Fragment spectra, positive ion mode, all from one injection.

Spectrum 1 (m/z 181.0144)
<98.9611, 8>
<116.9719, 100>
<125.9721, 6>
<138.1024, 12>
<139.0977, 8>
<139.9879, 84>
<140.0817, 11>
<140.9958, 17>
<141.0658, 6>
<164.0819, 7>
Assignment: Likely nickel adduct ion: NiC6H9N3+. (p = 0.54). RT 7.6 min.

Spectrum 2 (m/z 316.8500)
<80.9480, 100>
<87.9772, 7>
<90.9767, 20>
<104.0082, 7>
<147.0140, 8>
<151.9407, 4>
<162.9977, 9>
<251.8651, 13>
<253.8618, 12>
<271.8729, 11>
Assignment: Likely inorganic or metal-containing ion. (p = 0.80). RT 7.6 min.

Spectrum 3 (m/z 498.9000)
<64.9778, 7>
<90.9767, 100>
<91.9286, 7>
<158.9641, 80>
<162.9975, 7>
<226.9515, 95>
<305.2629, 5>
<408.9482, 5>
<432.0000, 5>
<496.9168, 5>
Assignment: Likely salt cluster ion: C7H3O10F6Na6+. (p = 0.96). RT 7.6 min.

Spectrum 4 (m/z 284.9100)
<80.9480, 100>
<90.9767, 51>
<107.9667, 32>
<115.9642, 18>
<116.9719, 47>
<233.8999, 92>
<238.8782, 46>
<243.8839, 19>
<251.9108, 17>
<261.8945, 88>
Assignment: Likely inorganic or metal-containing ion. (p = 0.80). RT 7.7 min.

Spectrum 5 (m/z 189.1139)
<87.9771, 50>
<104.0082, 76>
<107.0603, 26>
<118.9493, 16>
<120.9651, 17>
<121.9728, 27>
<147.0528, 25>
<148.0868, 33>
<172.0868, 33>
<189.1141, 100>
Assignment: Ion formula probably C10H13N4+. RT 7.7 min.

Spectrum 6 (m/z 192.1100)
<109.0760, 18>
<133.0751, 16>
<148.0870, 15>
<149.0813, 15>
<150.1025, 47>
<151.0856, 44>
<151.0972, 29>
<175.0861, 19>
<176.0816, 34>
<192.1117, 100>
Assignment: By mass alone: 109.0760 C6H9N2+. No formula scored well. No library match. RT 7.7 min.

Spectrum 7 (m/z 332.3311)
<58.0656, 21> (C3H8N+)
<64.9778, 4>
<80.9480, 35>
<91.0543, 50> (C7H7+)
<107.9663, 7>
<124.0868, 4>
<128.9535, 4>
<208.1272, 4>
<240.2689, 26> (C16H34N+)
<332.3307, 100> (C23H42N+ precursor)
Assignment: [M]+ of C23H42N; a weak lead is Benzyl-dimethyl-tetradecylammonium, CCCCCCCCCCCCCC[N+](C)(C)Cc1ccccc1 or something close to it. Likely class: Benzene and substituted derivatives. A better scan would help confirm this. (p = 0.52). RT 7.7 min.
Chance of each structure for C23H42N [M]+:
Benzyl-dimethyl-tetradecylammonium, CCCCCCCCCCCCCC[N+](C)(C)Cc1ccccc1: 0.52
benzyl-dimethyl-(2-pentylnonyl)azanium, CCCCCCCC(CCCCC)C[N+](C)(C)Cc1ccccc1: 0.03
something else: 0.45

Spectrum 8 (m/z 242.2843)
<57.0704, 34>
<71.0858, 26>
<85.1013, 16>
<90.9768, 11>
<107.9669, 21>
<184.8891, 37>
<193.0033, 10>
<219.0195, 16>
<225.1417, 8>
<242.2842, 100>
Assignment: Composition C16H36N+; not identified further. RT 7.7 min.

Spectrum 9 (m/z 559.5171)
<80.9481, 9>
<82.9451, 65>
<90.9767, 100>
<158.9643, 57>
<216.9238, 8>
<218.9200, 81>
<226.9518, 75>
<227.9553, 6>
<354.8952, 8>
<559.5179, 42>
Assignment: Likely inorganic or metal-containing ion. (p = 0.80). RT 7.7 min.

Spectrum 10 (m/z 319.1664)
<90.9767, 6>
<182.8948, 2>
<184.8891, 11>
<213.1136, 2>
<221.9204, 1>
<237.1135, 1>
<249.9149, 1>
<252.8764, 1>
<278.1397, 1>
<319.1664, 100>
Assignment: Ion formula probably C18H19N6+. Another ion of the same compound would help confirm this. RT 7.7 min.

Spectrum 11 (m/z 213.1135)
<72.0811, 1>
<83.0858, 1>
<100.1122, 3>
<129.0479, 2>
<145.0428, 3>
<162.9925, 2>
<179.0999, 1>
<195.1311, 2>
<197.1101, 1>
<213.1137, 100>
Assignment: Composition C12H13N4+; not identified further. Another ion of the same compound would help confirm this. RT 7.7 min.

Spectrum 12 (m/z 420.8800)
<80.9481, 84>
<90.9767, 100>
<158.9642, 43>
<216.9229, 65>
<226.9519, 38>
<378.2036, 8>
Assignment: Likely inorganic or metal-containing ion. (p = 0.80). RT 7.7 min.

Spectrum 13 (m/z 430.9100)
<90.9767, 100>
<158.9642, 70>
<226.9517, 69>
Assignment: Likely inorganic or metal-containing ion. (p = 0.80). RT 7.7 min.

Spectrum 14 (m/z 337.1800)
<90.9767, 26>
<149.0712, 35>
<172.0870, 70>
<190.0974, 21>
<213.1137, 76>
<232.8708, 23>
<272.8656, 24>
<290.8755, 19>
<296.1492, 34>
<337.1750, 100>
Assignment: Likely calcium adduct ion: CaC16H29N2O3+. (p = 0.51). RT 7.7 min.

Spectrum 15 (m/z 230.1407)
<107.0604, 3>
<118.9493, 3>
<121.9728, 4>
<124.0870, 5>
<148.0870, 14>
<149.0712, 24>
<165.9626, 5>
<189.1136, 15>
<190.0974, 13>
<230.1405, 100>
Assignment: Ion formula probably C12H16N5+. RT 7.7 min.

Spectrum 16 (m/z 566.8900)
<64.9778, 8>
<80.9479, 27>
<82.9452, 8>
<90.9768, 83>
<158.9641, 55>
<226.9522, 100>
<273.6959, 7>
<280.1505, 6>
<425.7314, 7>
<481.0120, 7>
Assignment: Likely inorganic or metal-containing ion. (p = 0.80). RT 7.7 min.

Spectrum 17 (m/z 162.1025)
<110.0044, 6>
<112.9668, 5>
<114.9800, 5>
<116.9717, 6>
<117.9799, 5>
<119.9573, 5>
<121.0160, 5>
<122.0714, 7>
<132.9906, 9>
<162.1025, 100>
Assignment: Composition C9H12N3+; not identified further. A better scan would help confirm this. RT 7.7 min.

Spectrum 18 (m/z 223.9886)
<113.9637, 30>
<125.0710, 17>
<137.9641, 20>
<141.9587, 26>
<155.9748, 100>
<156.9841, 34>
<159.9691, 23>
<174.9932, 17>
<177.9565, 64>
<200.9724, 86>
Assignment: Likely inorganic or metal-containing ion. (p = 0.80). RT 7.7 min.

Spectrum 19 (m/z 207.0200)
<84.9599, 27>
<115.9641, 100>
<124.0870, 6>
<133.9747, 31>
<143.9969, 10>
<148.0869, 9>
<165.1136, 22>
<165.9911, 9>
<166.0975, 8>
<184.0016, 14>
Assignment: Likely inorganic or metal-containing ion. A better scan would help confirm this. (p = 0.78). RT 7.7 min.

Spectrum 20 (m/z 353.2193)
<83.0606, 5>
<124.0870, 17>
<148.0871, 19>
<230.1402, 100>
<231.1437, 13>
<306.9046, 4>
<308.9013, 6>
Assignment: Likely magnesium adduct ion: MgC13H35N3O4S+. (p = 0.71). RT 7.7 min.

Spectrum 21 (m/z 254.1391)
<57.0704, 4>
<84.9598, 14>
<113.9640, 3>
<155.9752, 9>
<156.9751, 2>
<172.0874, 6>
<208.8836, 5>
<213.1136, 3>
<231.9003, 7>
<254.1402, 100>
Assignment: Ion formula probably C13H20NO4+. The call may need more than this one scan. RT 7.7 min.

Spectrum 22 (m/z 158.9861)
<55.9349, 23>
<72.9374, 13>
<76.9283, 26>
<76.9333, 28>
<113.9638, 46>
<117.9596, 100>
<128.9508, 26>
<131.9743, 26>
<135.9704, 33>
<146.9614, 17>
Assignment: Likely inorganic or metal-containing ion. (p = 0.80). RT 7.7 min.

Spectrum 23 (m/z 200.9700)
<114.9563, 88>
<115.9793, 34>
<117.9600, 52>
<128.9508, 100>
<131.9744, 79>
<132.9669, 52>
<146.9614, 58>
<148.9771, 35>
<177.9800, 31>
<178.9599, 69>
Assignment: Likely inorganic or metal-containing ion. (p = 0.80). RT 7.7 min.

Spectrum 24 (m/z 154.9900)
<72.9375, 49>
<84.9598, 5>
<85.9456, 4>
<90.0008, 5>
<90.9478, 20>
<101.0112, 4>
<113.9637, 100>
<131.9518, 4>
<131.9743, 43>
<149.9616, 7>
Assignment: Likely inorganic or metal-containing ion. (p = 0.80). RT 7.7 min.

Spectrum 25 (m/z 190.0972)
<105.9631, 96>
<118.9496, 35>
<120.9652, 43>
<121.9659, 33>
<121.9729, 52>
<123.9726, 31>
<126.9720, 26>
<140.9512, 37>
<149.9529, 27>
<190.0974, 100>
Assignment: Likely inorganic or metal-containing ion. (p = 0.80). RT 7.8 min.

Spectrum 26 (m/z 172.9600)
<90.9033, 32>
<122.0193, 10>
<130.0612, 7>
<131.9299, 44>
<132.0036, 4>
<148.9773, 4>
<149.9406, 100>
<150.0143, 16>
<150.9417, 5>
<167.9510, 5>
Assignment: Likely inorganic or metal-containing ion. (p = 0.80). RT 7.8 min.

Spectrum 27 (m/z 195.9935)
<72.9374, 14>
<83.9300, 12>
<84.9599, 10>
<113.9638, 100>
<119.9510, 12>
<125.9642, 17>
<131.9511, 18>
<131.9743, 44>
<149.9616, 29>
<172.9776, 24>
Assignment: Likely inorganic or metal-containing ion. (p = 0.80). RT 7.8 min.

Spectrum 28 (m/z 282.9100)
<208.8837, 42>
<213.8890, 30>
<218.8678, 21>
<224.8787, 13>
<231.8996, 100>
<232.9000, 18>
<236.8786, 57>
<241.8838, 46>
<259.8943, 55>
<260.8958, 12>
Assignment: Likely inorganic or metal-containing ion. (p = 0.80). RT 7.8 min.

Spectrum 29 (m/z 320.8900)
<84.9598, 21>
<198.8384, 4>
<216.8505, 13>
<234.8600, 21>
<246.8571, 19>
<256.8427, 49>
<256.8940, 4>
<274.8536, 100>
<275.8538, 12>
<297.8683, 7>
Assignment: Likely inorganic or metal-containing ion. (p = 0.80). RT 7.8 min.

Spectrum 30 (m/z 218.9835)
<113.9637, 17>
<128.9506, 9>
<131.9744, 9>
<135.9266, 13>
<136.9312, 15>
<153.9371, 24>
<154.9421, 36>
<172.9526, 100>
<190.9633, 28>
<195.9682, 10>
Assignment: Likely inorganic or metal-containing ion. (p = 0.80). RT 7.8 min.

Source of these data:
Acquired on: Q Exactive
Preparation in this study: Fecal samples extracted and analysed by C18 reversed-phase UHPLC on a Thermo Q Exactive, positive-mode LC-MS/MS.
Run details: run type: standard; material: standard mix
Data set: ONR MouseStudy
